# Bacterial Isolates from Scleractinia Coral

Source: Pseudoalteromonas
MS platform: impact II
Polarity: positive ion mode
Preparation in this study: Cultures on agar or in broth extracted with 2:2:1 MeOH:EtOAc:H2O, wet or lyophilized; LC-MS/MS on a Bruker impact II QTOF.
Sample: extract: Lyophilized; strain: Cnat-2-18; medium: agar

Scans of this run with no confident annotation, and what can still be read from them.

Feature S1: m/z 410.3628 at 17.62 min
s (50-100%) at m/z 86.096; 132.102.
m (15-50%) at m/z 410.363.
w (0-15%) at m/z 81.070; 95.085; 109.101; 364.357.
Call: A weak lead: FA 19:1 amide of leucine, C25H47NO3, [M+H]+.
Assigned peaks: 410.363 precursor; 364.357 C24H46NO+; 132.102 C6H14NO2+; 86.096 C5H12N+

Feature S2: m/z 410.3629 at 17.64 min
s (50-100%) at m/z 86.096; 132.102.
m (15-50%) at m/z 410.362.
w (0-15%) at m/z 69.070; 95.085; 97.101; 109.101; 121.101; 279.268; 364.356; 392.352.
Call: A weak lead: FA 19:1 amide of leucine, C25H47NO3, [M+H]+.
Assigned peaks: 410.362 precursor; 364.356 C24H46NO+; 132.102 C6H14NO2+; 95.085 C7H11+; 86.096 C5H12N+

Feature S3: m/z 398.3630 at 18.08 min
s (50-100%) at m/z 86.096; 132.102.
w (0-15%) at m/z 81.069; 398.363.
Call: Tentatively 4-methyl-2-(octadecanoylamino)pentanoic acid, CCCCCCCCCCCCCCCCCC(=O)NC(CC(C)C)C(=O)O or a related isomer (C24H47NO3, [M+H]+). Likely class: Carboxylic acids and derivatives.
Assigned peaks: 398.363 precursor; 132.102 C6H14NO2+; 86.096 C5H12N+
Chance of each structure for C24H47NO3 [M+H]+: 2-(octadecanoylamino)hexanoic acid, CCCCCCCCCCCCCCCCCC(=O)NC(CCCC)C(=O)O: 23%; 4-methyl-2-(octadecanoylamino)pentanoic acid, CCCCCCCCCCCCCCCCCC(=O)NC(CC(C)C)C(=O)O: 17%; 3-methyl-2-(octadecanoylamino)pentanoic acid, CCCCCCCCCCCCCCCCCC(=O)NC(C(=O)O)C(C)CC: 9%; something else: 51%

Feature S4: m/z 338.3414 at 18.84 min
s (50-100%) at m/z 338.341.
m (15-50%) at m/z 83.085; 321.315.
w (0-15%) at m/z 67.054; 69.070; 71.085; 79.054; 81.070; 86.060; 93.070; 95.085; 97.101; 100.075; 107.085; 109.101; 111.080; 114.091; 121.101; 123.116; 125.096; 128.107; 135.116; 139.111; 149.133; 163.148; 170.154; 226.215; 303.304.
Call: C22H44NO+; most likely C22H43NO as [M+H]+. No structure assigned. Likely class: Fatty Acyls.
Assigned peaks: 338.341 precursor; 321.315 C22H41O+; 303.304 C22H39+; 226.215 C14H28NO+; 170.154 C10H20NO+; 163.148 C12H19+; 149.133 C11H17+; 139.111 C9H15O+; 135.116 C10H15+; 128.107 C7H14NO+; 125.096 C8H13O+; 123.116 C9H15+; 121.101 C9H13+; 114.091 C6H12NO+; 111.080 C7H11O+; 109.101 C8H13+; 107.085 C8H11+; 100.075 C5H10NO+; 97.101 C7H13+; 95.085 C7H11+; 93.070 C7H9+; 86.060 C4H8NO+; 83.085 C6H11+; 81.070 C6H9+; 79.054 C6H7+; 71.085 C5H11+; 69.070 C5H9+; 67.054 C5H7+

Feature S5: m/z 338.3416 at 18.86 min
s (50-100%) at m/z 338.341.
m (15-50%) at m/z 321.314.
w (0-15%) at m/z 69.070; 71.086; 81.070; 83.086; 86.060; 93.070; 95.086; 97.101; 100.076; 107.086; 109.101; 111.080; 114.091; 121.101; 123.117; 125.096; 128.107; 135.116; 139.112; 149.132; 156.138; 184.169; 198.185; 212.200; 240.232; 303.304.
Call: C22H44NO+; most likely C22H43NO as [M+H]+. No structure assigned. Likely class: Fatty Acyls.
Assigned peaks: 338.341 precursor; 321.314 C22H41O+; 303.304 C22H39+; 240.232 C15H30NO+; 212.200 C13H26NO+; 198.185 C12H24NO+; 184.169 C11H22NO+; 156.138 C9H18NO+; 149.132 C11H17+; 139.112 C9H15O+; 135.116 C10H15+; 128.107 C7H14NO+; 125.096 C8H13O+; 123.117 C9H15+; 121.101 C9H13+; 114.091 C6H12NO+; 111.080 C7H11O+; 109.101 C8H13+; 107.086 C8H11+; 100.076 C5H10NO+; 97.101 C7H13+; 95.086 C7H11+; 93.070 C7H9+; 86.060 C4H8NO+; 83.086 C6H11+; 81.070 C6H9+; 71.086 C5H11+; 69.070 C5H9+

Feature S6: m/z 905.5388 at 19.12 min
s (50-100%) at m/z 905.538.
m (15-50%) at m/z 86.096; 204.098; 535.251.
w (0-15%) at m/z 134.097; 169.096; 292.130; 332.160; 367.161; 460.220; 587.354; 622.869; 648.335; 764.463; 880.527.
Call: Small ions: 134.097 C9H12N+, 86.096 C5H12N+. Commonly read as 86.096 (leucine or isoleucine immonium), though other structures fit. No formula scored well. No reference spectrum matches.

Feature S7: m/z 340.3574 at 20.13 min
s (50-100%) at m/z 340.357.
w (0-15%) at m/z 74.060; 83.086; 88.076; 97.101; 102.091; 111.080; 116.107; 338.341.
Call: The ion is C22H46NO+. Likely class: Fatty Acyls.
Assigned peaks: 340.357 precursor; 116.107 C6H14NO+; 111.080 C7H11O+; 102.091 C5H12NO+; 97.101 C7H13+; 88.076 C4H10NO+; 83.086 C6H11+; 74.060 C3H8NO+

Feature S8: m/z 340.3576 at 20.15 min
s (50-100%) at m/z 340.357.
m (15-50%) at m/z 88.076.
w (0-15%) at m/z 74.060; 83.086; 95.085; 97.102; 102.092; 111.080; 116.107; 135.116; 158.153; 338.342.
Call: Tentatively Docosanamide, CCCCCCCCCCCCCCCCCCCCCC(N)=O or a related isomer (C22H45NO, [M+H]+). Likely class: Fatty Acyls.
Assigned peaks: 340.357 precursor; 135.116 C10H15+; 116.107 C6H14NO+; 111.080 C7H11O+; 102.092 C5H12NO+; 97.102 C7H13+; 95.085 C7H11+; 88.076 C4H10NO+; 83.086 C6H11+; 74.060 C3H8NO+
Chance of each structure for C22H45NO [M+H]+: Docosanamide, CCCCCCCCCCCCCCCCCCCCCC(N)=O: 68%; something else: 32%

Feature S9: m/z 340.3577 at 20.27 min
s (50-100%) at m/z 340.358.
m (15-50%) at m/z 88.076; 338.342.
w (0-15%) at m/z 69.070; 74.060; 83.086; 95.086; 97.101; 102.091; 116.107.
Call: The ion is C22H46NO+. Likely class: Fatty Acyls.
Assigned peaks: 340.358 precursor; 116.107 C6H14NO+; 102.091 C5H12NO+; 97.101 C7H13+; 95.086 C7H11+; 88.076 C4H10NO+; 83.086 C6H11+; 74.060 C3H8NO+; 69.070 C5H9+

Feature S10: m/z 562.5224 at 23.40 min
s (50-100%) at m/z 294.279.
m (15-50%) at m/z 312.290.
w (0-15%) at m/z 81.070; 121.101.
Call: Best ion formula, uncertain: C36H68NO3+. This scan alone may not settle the call.
Assigned peaks: 312.290 C19H38NO2+; 294.279 C19H36NO+; 121.101 C9H13+; 81.070 C6H9+
